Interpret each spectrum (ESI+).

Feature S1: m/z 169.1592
strong (>30%): 69.0706 [C5H9+] 81.0705 [C6H9+ (loss of C5H12O)] 95.0861 [C7H11+ (loss of C4H10O)] 109.1016 [C8H13+ (loss of C3H8O)] 151.1482 [C11H19+ (loss of H2O)]
medium (5-30%): 71.0498 [C4H7O+ (loss of C7H14)] 83.0861 [C6H11+ (loss of C5H10O)] 109.0652 128.9510 169.1588 [C11H21O+ precursor]
What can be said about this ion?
C11H21O+; most likely C11H20O as [M+H]+. No structure assigned. Confidence 0.85. It comes off at 9.7 min.
Candidates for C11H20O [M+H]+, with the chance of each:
4,8-Dimethylnona-3,7-dien-2-ol, CC(C)=CCCC(C)=CC(C)O, p=9%
5,7-dimethylnon-5-en-2-one, CCC(C)C=C(C)CCC(C)=O, p=7%
6,8-dimethylnon-5-en-2-one, CC(=O)CCC=C(C)CC(C)C, p=6%
5-methyldec-5-en-2-one, CCCCC=C(C)CCC(C)=O, p=6%
none of these, p=72%

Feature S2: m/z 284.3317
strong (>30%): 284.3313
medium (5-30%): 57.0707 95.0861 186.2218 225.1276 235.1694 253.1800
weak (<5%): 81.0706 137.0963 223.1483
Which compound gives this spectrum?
Best ion formula, uncertain: C19H42N+. It comes off at 9.7 min.

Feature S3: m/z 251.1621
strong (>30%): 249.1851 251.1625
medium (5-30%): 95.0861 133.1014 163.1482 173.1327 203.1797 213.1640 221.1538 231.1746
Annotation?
Composition C13H24NaO3+; not identified further. Another ion of the same compound would help confirm this. It comes off at 9.7 min.

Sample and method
Listed for the study as a whole: Synechococcus, environmental samples
Instrument: Q Exactive HF-X
Preparation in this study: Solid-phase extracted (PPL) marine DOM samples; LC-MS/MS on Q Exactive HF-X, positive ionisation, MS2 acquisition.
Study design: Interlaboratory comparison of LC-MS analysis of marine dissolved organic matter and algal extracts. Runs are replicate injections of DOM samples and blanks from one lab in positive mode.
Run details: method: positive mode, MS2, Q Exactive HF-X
Study: DOM Interlab-LCMS 2021 - lab 18
